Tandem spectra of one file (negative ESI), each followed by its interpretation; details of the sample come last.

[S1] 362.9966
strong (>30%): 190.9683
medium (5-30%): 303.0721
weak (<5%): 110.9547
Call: Likely inorganic or metal-containing ion. This scan alone may not settle the call. Elutes at 16.1 min. Energy setting: 35.

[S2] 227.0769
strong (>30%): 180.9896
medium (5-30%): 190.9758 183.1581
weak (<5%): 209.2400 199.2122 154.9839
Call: Ion formula probably C7H15O8-. Some main peaks are unassigned, so the spectrum may be mixed. Elutes at 16.1 min. Energy setting: 35.

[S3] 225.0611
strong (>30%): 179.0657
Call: Ion formula probably C7H13O8-. This scan alone may not settle the call. Some main peaks are unassigned, so the spectrum may be mixed. Elutes at 16.2 min. Energy setting: 35.

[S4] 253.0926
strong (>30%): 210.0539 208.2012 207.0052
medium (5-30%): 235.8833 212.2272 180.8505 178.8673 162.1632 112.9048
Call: Ion formula probably C9H17O8-. This scan alone may not settle the call. Some main peaks are unassigned, so the spectrum may be mixed. Elutes at 16.2 min. Energy setting: 35.

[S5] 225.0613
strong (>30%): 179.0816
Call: Ion formula probably C7H13O8-. Some main peaks are unassigned, so the spectrum may be mixed. Elutes at 16.3 min. Energy setting: 35.

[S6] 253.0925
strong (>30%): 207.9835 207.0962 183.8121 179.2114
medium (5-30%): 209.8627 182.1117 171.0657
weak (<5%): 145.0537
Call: Ion formula probably C9H17O8-. Some main peaks are unassigned, so the spectrum may be mixed. Elutes at 16.3 min. Energy setting: 35.

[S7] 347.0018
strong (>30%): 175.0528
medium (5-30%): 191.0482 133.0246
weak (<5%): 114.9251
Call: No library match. Candidate ion formulas, none certain: C8H12O13P- (61% of fragment height). The first would be C8H13O13P as [M-H]-. Elutes at 16.3 min. Energy setting: 35.

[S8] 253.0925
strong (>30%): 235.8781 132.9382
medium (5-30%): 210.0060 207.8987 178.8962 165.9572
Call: Ion formula probably C9H17O8-. This scan alone may not settle the call. Some main peaks are unassigned, so the spectrum may be mixed. Elutes at 16.3 min. Energy setting: 35.

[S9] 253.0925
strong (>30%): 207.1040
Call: Ion formula probably C9H17O8-. Some main peaks are unassigned, so the spectrum may be mixed. Elutes at 16.5 min. Energy setting: 35.

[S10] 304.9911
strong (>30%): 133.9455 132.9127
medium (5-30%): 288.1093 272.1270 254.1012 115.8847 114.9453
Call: Likely inorganic or metal-containing ion. Elutes at 16.5 min. Energy setting: 35.

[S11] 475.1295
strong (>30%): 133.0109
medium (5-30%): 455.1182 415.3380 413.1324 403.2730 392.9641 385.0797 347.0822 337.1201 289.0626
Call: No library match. Candidate ion formulas, none certain: C27H21F2N2O2S- (55% of fragment height); C24H22F3N2O3S- (55% of fragment height). Assuming C27H21F2N2O2S-: fragment formulas: 413.1324 C25H21N2O2S-, 385.0797 C23H11F2N2O2-, 289.0626 C15H11F2N2S-. Elutes at 16.5 min. Energy setting: 35.

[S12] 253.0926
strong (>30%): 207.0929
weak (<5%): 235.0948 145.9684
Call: Ion formula probably C9H17O8-. This scan alone may not settle the call. Some main peaks are unassigned, so the spectrum may be mixed. Elutes at 16.5 min. Energy setting: 35.

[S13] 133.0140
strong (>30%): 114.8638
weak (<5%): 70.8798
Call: Ion formula probably C4H5O5-. Some main peaks are unassigned, so the spectrum may be mixed. Elutes at 16.6 min. Energy setting: 35.

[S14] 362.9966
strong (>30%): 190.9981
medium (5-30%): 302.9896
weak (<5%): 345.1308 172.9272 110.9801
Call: Likely inorganic or metal-containing ion. This scan alone may not settle the call. Elutes at 16.7 min. Energy setting: 35.

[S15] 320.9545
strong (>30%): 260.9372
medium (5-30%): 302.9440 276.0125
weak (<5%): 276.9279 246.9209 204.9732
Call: Likely inorganic or metal-containing ion. Elutes at 16.7 min. Energy setting: 35.

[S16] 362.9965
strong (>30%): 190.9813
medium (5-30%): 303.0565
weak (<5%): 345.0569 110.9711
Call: Likely inorganic or metal-containing ion. Elutes at 16.7 min. Energy setting: 35.

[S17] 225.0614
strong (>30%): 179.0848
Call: The ion is C7H13O8-. This scan alone may not settle the call. Some main peaks are unassigned, so the spectrum may be mixed. The spectrum may be mixed. Elutes at 16.8 min. Energy setting: 35.

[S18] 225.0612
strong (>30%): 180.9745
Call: The ion is C7H13O8-. This scan alone may not settle the call. Some main peaks are unassigned, so the spectrum may be mixed. Elutes at 16.8 min. Energy setting: 35.

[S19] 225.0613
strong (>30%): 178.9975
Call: The ion is C7H13O8-. This scan alone may not settle the call. Some main peaks are unassigned, so the spectrum may be mixed. Elutes at 16.8 min. Energy setting: 35.

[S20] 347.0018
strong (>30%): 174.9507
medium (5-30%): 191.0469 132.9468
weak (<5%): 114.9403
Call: Likely inorganic or metal-containing ion. Elutes at 16.9 min. Energy setting: 35.

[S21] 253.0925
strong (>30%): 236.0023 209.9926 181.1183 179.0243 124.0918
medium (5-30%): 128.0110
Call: Ion formula probably C9H17O8-. Some main peaks are unassigned, so the spectrum may be mixed. Elutes at 16.9 min. Energy setting: 35.

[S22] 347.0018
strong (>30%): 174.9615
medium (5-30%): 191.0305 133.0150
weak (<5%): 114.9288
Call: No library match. Candidate ion formulas, none certain: C11H11N2O7S2- (80% of fragment height). Elutes at 17.0 min. Energy setting: 35.

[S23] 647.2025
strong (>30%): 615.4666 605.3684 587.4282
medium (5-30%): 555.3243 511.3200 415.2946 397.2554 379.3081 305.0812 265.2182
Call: Ion formula probably C24H39O20-. Some main peaks are unassigned, so the spectrum may be mixed. Elutes at 17.0 min. Energy setting: 35.

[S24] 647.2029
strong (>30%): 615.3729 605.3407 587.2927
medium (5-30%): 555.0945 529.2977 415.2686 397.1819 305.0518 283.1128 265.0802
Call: Ion formula probably C24H39O20-. Some main peaks are unassigned, so the spectrum may be mixed. Elutes at 17.0 min. Energy setting: 35.

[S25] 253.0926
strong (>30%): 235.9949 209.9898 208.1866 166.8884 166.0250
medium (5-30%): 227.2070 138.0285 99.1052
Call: Ion formula probably C9H17O8-. Some main peaks are unassigned, so the spectrum may be mixed. Elutes at 17.0 min. Energy setting: 35.

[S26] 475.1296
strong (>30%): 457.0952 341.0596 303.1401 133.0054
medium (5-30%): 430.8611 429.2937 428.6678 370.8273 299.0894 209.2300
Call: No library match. Candidate ion formulas, none certain: C24H22F3N2O3S- (50% of fragment height). Elutes at 17.1 min. Energy setting: 35.

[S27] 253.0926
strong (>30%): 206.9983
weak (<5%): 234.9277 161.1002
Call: Ion formula probably C9H17O8-. Some main peaks are unassigned, so the spectrum may be mixed. Elutes at 17.1 min. Energy setting: 35.

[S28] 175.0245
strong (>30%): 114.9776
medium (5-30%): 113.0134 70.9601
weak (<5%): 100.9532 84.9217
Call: Likely inorganic or metal-containing ion. This scan alone may not settle the call. Elutes at 17.1 min. Energy setting: 35.

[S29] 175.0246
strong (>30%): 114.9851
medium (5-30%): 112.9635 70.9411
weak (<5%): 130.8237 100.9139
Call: Likely inorganic or metal-containing ion. Elutes at 17.2 min. Energy setting: 35.

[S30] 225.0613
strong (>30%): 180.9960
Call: Ion formula probably C7H13O8-. This scan alone may not settle the call. Some main peaks are unassigned, so the spectrum may be mixed. The spectrum may be mixed. Elutes at 17.2 min. Energy setting: 35.

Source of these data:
Listed for the study as a whole: Petroselinum crispum, blank sample
Acquired on: LTQ-FT (Thermo Fisher Scientific)
Sample: cultivar: Paramount; treatment: cultivation shelf grown, 34S labeled; tissue: shoot
Study: LC-MS analysis of parsley
Repository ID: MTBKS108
